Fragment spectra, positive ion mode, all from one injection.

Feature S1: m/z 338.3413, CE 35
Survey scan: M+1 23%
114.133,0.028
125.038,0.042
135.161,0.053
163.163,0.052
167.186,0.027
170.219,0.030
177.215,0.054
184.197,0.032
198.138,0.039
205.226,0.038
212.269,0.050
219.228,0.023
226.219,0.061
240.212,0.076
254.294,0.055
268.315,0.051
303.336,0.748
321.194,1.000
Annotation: Ion formula probably C22H44NO+. This scan alone may not settle the call. Much of the strong signal is not assigned to this ion. Eluted at 2531 s.

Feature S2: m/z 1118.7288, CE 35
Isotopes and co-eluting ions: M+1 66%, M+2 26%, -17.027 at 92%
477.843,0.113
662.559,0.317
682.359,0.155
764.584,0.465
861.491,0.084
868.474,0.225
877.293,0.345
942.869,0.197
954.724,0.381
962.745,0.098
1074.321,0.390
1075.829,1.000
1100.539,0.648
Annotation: Ion formula probably C60H96N9O11+. This ion alone may not settle the call. Much of the strong signal is not assigned to this ion. Eluted at 2505 s.

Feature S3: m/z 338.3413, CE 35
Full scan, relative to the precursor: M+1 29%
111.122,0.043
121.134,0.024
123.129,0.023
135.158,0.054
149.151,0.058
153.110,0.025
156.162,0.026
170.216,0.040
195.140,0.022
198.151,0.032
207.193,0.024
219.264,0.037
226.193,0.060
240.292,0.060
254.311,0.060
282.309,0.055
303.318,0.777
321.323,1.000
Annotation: Ion formula probably C22H44NO+. This scan alone may not settle the call. Much of the strong signal is not assigned to this ion. Eluted at 2524 s.

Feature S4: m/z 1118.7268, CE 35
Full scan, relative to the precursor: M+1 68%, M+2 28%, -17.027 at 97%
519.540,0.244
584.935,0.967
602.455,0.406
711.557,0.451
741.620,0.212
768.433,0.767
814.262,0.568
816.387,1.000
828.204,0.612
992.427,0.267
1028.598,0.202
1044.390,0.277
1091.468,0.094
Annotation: Ion formula probably C60H96N9O11+. This ion alone may not settle the call. Much of the strong signal is not assigned to this ion. Eluted at 2534 s.

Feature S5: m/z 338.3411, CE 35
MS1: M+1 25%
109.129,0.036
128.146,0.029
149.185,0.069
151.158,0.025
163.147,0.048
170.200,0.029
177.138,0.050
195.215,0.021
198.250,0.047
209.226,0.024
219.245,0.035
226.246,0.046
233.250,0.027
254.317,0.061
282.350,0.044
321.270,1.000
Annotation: Ion formula probably C22H44NO+. This scan alone may not settle the call. Much of the strong signal is not assigned to this ion. Eluted at 2529 s.

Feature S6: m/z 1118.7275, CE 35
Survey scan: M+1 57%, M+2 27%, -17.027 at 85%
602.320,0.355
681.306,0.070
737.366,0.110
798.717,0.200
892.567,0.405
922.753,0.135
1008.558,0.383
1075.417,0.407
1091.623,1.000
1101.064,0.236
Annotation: Ion formula probably C60H96N9O11+. This ion alone may not settle the call. Much of the strong signal is not assigned to this ion. Eluted at 2530 s.

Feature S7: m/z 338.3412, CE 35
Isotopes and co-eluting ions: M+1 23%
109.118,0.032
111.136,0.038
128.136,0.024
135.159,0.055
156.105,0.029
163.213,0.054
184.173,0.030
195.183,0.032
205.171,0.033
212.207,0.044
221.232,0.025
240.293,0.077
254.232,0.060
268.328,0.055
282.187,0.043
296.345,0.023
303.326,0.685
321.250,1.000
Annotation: Ion formula probably C22H44NO+. This scan alone may not settle the call. Much of the strong signal is not assigned to this ion. Eluted at 2522 s.

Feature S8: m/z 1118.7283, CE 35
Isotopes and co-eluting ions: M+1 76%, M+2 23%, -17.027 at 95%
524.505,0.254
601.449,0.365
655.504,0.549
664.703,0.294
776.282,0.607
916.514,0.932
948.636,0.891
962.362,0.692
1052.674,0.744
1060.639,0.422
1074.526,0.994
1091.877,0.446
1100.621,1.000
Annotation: Ion formula probably C60H96N9O11+. This ion alone may not settle the call. Much of the strong signal is not assigned to this ion. Eluted at 2529 s.

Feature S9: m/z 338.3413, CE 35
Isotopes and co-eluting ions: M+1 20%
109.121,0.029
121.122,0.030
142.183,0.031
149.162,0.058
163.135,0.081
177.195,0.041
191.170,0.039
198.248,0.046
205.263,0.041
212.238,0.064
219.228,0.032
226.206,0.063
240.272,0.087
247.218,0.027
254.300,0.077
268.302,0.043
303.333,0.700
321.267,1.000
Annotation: Ion formula probably C22H44NO+. This scan alone may not settle the call. Much of the strong signal is not assigned to this ion. Eluted at 2509 s.

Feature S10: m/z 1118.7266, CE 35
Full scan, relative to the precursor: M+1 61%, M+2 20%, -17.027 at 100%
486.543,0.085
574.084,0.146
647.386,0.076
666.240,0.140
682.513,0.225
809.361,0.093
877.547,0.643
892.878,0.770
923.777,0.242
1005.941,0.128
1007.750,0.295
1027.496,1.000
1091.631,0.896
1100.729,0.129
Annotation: Ion formula probably C60H96N9O11+. This ion alone may not settle the call. Much of the strong signal is not assigned to this ion. Eluted at 2532 s.

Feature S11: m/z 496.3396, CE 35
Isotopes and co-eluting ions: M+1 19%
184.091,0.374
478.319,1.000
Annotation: Ion formula probably C24H51NO7P+. This scan alone may not settle the call. Much of the strong signal is not assigned to this ion. Eluted at 2518 s.

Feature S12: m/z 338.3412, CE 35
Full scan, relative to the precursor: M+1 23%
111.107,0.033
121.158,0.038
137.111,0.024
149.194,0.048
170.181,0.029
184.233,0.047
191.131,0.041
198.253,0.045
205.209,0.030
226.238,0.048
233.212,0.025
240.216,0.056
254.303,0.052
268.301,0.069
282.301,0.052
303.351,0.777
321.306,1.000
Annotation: Ion formula probably C22H44NO+. This scan alone may not settle the call. Much of the strong signal is not assigned to this ion. Eluted at 2526 s.

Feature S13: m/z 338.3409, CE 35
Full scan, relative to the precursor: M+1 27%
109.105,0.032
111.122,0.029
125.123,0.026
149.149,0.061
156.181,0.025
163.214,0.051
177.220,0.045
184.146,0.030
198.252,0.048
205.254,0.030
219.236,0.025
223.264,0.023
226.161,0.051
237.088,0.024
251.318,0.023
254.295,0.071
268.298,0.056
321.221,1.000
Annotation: Ion formula probably C22H44NO+. This scan alone may not settle the call. Much of the strong signal is not assigned to this ion. Eluted at 2518 s.

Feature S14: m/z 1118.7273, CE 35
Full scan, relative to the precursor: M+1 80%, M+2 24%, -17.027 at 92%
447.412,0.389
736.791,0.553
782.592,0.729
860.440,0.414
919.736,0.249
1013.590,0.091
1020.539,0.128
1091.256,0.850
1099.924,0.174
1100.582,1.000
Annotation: Ion formula probably C60H96N9O11+. This ion alone may not settle the call. Much of the strong signal is not assigned to this ion. Eluted at 2509 s.

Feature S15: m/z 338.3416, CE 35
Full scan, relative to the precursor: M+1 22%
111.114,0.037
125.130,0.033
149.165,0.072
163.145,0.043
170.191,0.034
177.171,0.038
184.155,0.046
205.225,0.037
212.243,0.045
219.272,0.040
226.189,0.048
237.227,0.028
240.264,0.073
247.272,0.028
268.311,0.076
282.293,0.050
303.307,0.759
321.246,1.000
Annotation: Ion formula probably C22H44NO+. This scan alone may not settle the call. Much of the strong signal is not assigned to this ion. Eluted at 2504 s.

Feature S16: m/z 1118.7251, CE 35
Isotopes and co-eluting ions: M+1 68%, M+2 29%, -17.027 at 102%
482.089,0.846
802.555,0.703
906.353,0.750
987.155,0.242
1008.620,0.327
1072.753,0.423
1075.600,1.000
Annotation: Ion formula probably C60H96N9O11+. This ion alone may not settle the call. Much of the strong signal is not assigned to this ion. Eluted at 2511 s.

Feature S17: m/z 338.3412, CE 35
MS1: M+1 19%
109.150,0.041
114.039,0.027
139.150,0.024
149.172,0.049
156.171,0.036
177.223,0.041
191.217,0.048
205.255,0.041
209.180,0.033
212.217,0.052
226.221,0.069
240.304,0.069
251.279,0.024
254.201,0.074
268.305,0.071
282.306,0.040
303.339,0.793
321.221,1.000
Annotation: Ion formula probably C22H44NO+. This scan alone may not settle the call. Much of the strong signal is not assigned to this ion. Eluted at 2515 s.

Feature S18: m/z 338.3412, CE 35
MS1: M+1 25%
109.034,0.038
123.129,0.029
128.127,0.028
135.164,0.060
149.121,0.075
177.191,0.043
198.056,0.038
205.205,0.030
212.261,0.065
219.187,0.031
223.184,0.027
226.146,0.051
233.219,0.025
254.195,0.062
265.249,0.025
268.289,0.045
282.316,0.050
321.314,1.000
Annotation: Ion formula probably C22H44NO+. (p = 0.85). Eluted at 2533 s.
Peaks:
- 282.316: C19H40N+
- 321.314: C22H41O+

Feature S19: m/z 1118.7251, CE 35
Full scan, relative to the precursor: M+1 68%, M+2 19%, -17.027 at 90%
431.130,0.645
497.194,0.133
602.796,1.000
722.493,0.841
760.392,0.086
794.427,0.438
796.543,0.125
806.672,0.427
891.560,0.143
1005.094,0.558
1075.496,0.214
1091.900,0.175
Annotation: Ion formula probably C60H96N9O11+. This ion alone may not settle the call. Eluted at 2525 s.

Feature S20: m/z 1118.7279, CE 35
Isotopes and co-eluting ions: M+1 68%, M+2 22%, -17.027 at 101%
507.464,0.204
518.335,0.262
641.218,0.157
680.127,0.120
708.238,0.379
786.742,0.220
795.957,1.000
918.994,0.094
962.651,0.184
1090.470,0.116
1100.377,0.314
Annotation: Ion formula probably C60H96N9O11+. This ion alone may not settle the call. Much of the strong signal is not assigned to this ion. Eluted at 2501 s.

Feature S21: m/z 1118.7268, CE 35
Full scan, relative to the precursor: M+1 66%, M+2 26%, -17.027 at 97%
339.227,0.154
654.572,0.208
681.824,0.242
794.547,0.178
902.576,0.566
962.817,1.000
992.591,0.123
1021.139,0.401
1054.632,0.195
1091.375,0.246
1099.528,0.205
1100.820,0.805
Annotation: Ion formula probably C60H96N9O11+. This ion alone may not settle the call. Much of the strong signal is not assigned to this ion. Eluted at 2507 s.

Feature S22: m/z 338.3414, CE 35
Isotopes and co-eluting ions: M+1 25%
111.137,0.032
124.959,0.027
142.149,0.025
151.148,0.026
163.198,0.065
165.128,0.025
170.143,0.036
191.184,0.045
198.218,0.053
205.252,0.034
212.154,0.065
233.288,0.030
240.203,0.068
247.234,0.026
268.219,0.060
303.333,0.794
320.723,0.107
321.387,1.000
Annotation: Ion formula probably C22H44NO+. This scan alone may not settle the call. Much of the strong signal is not assigned to this ion. Eluted at 2528 s.

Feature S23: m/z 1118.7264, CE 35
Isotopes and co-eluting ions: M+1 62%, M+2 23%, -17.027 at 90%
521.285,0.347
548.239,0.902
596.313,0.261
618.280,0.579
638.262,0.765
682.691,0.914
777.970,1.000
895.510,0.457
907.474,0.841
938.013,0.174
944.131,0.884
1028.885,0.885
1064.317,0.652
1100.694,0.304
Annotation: Ion formula probably C60H96N9O11+. This ion alone may not settle the call. Much of the strong signal is not assigned to this ion. Eluted at 2503 s.

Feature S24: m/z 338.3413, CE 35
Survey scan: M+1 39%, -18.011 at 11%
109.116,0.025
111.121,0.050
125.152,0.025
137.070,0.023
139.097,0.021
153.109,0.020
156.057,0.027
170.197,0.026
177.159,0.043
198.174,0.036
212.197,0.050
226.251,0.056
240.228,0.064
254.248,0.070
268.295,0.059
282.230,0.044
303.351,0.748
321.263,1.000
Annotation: Ion formula probably C22H44NO+. This scan alone may not settle the call. Much of the strong signal is not assigned to this ion. Eluted at 2511 s.

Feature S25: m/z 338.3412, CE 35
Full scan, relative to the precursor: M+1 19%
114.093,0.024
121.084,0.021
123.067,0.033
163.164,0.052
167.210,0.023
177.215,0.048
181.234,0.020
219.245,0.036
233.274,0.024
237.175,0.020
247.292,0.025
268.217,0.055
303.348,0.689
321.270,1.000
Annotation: Ion formula probably C22H44NO+. This scan alone may not settle the call. Much of the strong signal is not assigned to this ion. Eluted at 2508 s.

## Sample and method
Species named by the depositors: Brassica oleracea var. capitata
Mass spectrometer: LTQ-FT (Thermo Fisher Scientific)
This injection: cultivar: YR Tenkuu; tissue: leaf; organism: Brassica oleracea var. capitata
Dataset: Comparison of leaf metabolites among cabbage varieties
